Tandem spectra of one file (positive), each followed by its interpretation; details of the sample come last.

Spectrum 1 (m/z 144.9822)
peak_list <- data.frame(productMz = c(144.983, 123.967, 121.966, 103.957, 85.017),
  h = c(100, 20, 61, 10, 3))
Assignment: Likely inorganic or metal-containing ion. Observed at 556 s.

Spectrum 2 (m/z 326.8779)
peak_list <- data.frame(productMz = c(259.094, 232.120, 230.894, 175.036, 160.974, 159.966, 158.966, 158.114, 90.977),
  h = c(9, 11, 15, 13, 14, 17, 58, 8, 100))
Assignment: Likely inorganic or metal-containing ion. A better scan would help confirm this. Observed at 559 s.

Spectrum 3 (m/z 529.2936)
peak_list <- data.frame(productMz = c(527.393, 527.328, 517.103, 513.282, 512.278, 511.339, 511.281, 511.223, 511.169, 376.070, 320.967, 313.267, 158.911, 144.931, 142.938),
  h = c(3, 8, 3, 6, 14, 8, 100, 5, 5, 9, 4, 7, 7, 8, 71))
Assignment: Mass differences fit H2O to 511.281. Candidate ion formulas, none certain: C28H46ClO7+ (score 0.11, explains 36%). Observed at 566 s.

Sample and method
Organism: Homo sapiens
Acquired on: maXis
Preparation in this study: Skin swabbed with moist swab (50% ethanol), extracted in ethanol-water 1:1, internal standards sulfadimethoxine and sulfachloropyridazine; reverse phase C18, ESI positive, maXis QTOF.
Extract: ethanol-water 1:1
Clinical group: healthy
Method: C18 reverse phase, ESI positive, maXis
Material: facial skin swab
Project: Shiseido skin samples
MassIVE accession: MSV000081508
